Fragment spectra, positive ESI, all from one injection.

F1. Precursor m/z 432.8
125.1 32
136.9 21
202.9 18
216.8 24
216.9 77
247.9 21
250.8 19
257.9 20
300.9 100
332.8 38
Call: Likely inorganic or metal-containing ion. It comes off at 158 s.

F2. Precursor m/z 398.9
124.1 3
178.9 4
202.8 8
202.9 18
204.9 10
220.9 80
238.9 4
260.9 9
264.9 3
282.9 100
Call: Likely inorganic or metal-containing ion. It comes off at 164 s.

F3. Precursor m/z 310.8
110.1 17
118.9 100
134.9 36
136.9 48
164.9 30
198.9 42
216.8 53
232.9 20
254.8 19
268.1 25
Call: Likely inorganic or metal-containing ion. It comes off at 167 s.

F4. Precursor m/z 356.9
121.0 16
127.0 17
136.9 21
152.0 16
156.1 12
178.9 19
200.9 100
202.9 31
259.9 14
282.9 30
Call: Likely inorganic or metal-containing ion. It comes off at 167 s.

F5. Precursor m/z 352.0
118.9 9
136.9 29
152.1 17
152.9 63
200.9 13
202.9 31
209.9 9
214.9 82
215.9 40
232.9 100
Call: Likely inorganic or metal-containing ion. It comes off at 170 s.

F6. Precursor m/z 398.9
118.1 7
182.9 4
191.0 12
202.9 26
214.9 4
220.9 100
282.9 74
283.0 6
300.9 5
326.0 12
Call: Likely inorganic or metal-containing ion. It comes off at 173 s.

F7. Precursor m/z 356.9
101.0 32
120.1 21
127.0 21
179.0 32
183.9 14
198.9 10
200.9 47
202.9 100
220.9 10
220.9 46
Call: Likely inorganic or metal-containing ion. It comes off at 174 s.

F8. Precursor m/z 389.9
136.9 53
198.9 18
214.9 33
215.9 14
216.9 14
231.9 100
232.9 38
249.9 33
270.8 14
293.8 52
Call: Likely inorganic or metal-containing ion. It comes off at 176 s.

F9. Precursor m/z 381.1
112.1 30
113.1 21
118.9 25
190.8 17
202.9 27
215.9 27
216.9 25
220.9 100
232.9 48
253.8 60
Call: Likely inorganic or metal-containing ion. It comes off at 179 s.

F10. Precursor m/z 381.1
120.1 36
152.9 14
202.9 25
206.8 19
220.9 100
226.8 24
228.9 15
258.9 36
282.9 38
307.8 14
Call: Likely inorganic or metal-containing ion. It comes off at 182 s.

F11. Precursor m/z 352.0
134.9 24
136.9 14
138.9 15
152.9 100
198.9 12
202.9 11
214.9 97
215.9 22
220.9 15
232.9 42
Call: Likely inorganic or metal-containing ion. It comes off at 182 s.

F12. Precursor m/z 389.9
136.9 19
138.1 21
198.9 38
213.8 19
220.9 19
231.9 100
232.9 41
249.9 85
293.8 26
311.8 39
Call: Likely inorganic or metal-containing ion. It comes off at 183 s.

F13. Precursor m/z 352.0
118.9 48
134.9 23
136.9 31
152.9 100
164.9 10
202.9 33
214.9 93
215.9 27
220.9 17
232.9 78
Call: Likely inorganic or metal-containing ion. It comes off at 185 s.

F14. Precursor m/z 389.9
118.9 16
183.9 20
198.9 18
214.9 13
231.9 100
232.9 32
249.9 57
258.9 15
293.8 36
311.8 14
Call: Likely inorganic or metal-containing ion. It comes off at 185 s.

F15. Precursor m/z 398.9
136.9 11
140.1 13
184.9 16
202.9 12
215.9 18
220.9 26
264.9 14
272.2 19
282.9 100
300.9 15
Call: Likely inorganic or metal-containing ion. It comes off at 186 s.

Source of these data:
Acquired on: 6530 QTOF
Run type: blank
Project: sildenafil human invitro metabolites as time
Keywords: sildenafil, metabolism
Repository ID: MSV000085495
